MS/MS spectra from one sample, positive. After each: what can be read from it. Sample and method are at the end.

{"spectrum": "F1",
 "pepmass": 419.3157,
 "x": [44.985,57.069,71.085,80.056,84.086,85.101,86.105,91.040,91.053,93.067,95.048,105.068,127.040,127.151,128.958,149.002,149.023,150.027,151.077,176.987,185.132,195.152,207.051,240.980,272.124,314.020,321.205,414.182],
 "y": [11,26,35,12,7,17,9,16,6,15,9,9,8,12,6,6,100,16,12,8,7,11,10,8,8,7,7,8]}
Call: Ion formula probably C26H43O4+. Likely class: Benzene and substituted derivatives. Confidence 0.86. RT 24.1 min.
Peak assignments: 321.205 = C19H29O4+ loss of C7H14; 185.132 = C14H17+; 149.023 = C8H5O3+; 95.048 = C6H7O+; 85.101 = C6H13+; 71.085 = C5H11+; 57.069 = C4H9+
Candidates for C26H42O4 [M+H]+, with the chance of each: 0.10 Maxacalcitol, C=C1C(=CC=C2CCCC3(C)C2CCC3C(C)OCCC(C)(C)O)CC(O)CC1O; 0.90 not listed

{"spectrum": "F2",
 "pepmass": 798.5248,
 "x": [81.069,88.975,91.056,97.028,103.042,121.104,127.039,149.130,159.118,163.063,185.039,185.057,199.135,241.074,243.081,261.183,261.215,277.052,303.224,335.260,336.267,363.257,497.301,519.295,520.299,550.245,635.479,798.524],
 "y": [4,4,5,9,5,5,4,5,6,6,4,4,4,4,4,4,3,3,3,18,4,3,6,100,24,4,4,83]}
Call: Ion formula probably C43H77NO10P+. A better scan would help confirm this. RT 24.2 min.

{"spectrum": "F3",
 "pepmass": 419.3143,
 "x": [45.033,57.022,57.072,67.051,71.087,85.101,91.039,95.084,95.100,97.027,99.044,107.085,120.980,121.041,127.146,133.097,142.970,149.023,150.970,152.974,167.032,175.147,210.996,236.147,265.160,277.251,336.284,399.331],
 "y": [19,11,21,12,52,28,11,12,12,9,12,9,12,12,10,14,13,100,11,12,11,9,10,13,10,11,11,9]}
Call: The ion is C26H43O4+. RT 24.2 min.

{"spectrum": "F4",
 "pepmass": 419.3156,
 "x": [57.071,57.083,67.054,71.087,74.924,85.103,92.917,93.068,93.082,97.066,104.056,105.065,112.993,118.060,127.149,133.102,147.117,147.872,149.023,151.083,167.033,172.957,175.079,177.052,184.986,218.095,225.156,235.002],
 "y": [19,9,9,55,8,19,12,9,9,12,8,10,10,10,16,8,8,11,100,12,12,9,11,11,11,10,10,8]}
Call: Ion formula probably C26H43O4+. RT 24.2 min.

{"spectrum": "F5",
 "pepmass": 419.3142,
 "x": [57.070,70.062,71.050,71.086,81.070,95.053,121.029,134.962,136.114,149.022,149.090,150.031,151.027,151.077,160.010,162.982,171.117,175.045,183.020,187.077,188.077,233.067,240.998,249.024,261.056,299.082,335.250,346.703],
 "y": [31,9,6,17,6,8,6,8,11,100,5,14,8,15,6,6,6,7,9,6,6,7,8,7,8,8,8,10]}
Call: Likely formula C26H42O4 ([M+H]+, ion C26H43O4+). Likely class: Benzene and substituted derivatives. Confidence 0.90. RT 24.2 min.
Peak assignments: 171.117 = C13H15+; 150.031 = C8H6O3+•; 149.022 = C8H5O3+; 121.029 = C7H5O2+; 81.070 = C6H9+; 71.086 = C5H11+; 57.070 = C4H9+
Candidates for C26H42O4 [M+H]+, with the chance of each: 0.07 Diisononyl phthalate, CC(C)CCCCCCOC(=O)c1ccccc1C(=O)OCCCCCCC(C)C; 0.05 Octyl decyl phthalate, CCCCCCCCCCOC(=O)c1ccccc1C(=O)OCCCCCCCC; 0.88 not listed

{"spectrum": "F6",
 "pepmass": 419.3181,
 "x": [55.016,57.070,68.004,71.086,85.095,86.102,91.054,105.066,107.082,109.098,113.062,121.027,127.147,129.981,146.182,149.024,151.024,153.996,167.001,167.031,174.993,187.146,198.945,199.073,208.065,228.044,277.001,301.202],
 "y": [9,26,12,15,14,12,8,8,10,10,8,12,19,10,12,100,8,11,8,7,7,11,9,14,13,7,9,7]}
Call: Fragments with one fitting formula: 91.054 C7H7+, 71.086 C5H11+, 57.070 C4H9+. No confident formula. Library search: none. RT 24.2 min.

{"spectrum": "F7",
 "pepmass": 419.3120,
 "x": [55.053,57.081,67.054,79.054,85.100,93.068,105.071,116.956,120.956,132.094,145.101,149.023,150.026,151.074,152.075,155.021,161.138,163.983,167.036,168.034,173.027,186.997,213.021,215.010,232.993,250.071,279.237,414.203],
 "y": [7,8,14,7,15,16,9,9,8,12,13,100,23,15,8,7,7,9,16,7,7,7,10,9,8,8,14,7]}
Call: Ion formula probably C26H43O4+. Likely class: Benzene and substituted derivatives. Confidence 0.58. RT 24.2 min.
Peak assignments: 151.074 = C9H11O2+; 149.023 = C8H5O3+; 145.101 = C11H13+; 105.071 = C8H9+; 85.100 = C6H13+; 79.054 = C6H7+; 67.054 = C5H7+; 55.053 = C4H7+

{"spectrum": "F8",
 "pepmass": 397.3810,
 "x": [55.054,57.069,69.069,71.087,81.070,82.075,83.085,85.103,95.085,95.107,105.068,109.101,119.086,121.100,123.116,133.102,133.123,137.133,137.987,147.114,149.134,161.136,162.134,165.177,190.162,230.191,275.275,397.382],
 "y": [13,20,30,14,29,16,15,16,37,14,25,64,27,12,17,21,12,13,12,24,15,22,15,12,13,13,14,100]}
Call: The ion is C29H49+. RT 24.2 min.

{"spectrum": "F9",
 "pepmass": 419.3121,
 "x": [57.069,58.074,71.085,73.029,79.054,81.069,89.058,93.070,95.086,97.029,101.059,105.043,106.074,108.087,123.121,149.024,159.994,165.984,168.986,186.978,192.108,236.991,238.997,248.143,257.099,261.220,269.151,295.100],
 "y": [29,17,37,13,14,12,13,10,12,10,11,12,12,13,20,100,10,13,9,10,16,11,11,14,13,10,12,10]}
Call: The ion is C26H43O4+. A better scan would help confirm this. RT 24.2 min.

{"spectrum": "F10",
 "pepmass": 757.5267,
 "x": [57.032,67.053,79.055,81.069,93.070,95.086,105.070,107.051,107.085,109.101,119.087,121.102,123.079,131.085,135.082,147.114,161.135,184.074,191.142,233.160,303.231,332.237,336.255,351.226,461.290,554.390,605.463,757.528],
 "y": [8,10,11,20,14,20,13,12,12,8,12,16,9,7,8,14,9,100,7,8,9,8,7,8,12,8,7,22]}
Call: Fragments with one fitting formula: 131.085 C10H11+, 121.102 C9H13+, 109.101 C8H13+, 107.085 C8H11+, 105.070 C8H9+, 95.086 C7H11+, 93.070 C7H9+, 81.069 C6H9+. No confident formula. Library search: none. RT 24.3 min.

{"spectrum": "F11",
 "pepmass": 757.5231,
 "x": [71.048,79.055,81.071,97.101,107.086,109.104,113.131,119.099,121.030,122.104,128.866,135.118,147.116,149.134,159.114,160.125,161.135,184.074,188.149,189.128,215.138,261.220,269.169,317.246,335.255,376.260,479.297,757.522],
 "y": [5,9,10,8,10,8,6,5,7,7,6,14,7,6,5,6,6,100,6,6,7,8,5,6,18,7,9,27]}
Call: Fragments with one fitting formula: 147.116 C11H15+, 107.086 C8H11+, 97.101 C7H13+, 79.055 C6H7+. No confident formula. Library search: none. RT 24.3 min.

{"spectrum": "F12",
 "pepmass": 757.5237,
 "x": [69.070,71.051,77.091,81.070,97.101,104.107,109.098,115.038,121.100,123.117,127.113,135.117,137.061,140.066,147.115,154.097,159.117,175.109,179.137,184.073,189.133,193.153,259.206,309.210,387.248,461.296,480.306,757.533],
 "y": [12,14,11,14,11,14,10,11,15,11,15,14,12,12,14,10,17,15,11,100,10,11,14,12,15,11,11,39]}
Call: Fragments with one fitting formula: 159.117 C12H15+, 154.097 C7H12N3O+, 135.117 C10H15+, 123.117 C9H15+, 115.038 C5H7O3+, 104.107 C5H14NO+, 97.101 C7H13+, 81.070 C6H9+, 69.070 C5H9+. No confident formula. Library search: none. RT 24.3 min.

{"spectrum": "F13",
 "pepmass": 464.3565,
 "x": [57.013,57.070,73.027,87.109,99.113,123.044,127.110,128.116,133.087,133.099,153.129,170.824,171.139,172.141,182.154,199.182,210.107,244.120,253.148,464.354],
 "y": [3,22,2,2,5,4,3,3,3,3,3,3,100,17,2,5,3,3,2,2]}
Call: The ion is C24H50NO7+. A better scan would help confirm this. RT 24.3 min.

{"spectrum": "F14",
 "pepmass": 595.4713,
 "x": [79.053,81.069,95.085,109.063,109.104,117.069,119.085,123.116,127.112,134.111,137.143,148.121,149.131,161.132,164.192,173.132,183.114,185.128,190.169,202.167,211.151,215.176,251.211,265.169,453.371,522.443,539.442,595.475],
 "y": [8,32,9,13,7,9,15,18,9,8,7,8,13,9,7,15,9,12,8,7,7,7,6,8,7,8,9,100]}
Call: Fragments with one fitting formula: 173.132 C13H17+, 161.132 C12H17+, 127.112 C8H15O+, 123.116 C9H15+, 119.085 C9H11+, 117.069 C9H9+, 95.085 C7H11+, 81.069 C6H9+, 79.053 C6H7+. No confident formula. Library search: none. RT 24.3 min.

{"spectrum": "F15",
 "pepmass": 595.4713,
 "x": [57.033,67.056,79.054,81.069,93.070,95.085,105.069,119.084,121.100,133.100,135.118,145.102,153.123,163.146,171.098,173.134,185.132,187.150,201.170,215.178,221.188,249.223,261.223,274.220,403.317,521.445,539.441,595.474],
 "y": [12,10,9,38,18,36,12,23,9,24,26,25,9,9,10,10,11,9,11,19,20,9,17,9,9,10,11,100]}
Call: Ion formula probably C39H63O4+. RT 24.3 min.

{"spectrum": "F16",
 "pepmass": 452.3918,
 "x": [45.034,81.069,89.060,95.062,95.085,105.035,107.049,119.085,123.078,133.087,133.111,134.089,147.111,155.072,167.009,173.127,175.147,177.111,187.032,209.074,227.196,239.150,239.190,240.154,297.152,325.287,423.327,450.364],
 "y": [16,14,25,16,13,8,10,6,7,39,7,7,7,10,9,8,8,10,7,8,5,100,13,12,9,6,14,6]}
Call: Ion formula probably C24H54NO6+. RT 24.4 min.

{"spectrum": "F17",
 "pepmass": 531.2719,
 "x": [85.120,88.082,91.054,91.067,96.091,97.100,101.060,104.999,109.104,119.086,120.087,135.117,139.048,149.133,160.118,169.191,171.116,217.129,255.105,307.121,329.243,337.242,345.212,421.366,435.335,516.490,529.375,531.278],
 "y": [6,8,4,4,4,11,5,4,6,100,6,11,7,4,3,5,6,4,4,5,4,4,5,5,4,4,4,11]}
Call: Fragments with one fitting formula: 171.116 C13H15+, 135.117 C10H15+, 119.086 C9H11+, 101.060 C5H9O2+, 97.100 C7H13+. No confident formula. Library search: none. RT 24.4 min.

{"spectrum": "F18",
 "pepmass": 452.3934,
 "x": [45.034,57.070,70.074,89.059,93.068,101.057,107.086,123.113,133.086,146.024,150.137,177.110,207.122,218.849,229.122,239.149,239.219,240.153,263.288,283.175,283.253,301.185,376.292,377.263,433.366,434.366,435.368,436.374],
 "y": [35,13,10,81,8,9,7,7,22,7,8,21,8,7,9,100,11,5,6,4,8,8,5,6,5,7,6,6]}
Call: Ion formula probably C24H54NO6+. A better scan would help confirm this. Confidence 0.73. RT 24.4 min.
Peak assignments: 435.368 = C24H51O6+ loss of NH3; 239.149 = C10H23O6+; 207.122 = C9H19O5+; 107.086 = C8H11+; 57.070 = C4H9+; 45.034 = C2H5O+
Candidates for C24H50O6 [M+NH4]+, with the chance of each: 0.27 CCCCCCCCCCCCCCOCCOCCOCCOCCOCCO; 0.06 CCCCCCCCOCCOCCOCCOCCOCCOCCCCCC; 0.67 not listed

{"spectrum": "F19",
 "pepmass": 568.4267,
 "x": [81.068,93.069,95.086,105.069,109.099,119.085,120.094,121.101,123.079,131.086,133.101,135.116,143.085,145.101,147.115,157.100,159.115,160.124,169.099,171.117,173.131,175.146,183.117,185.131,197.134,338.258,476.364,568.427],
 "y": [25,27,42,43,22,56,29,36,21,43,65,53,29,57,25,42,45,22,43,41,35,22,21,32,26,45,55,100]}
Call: Fragments with one fitting formula: 171.117 C13H15+, 157.100 C12H13+, 145.101 C11H13+, 143.085 C11H11+, 135.116 C10H15+, 133.101 C10H13+, 131.086 C10H11+, 121.101 C9H13+, 119.085 C9H11+, 105.069 C8H9+, 95.086 C7H11+, 93.069 C7H9+. No confident formula. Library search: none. RT 24.4 min.

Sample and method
Sample origin: Nepenthes x ventrata
Instrument: Bruker Daltonics maXis series
Preparation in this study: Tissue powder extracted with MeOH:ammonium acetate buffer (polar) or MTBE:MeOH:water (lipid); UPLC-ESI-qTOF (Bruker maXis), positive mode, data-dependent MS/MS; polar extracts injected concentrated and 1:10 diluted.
Run details: treatment: untreated (no prey); method: concentrated injection, positive mode; material: pitcher tissue; extract: polar (methanol buffer); time: 72 h
Dataset: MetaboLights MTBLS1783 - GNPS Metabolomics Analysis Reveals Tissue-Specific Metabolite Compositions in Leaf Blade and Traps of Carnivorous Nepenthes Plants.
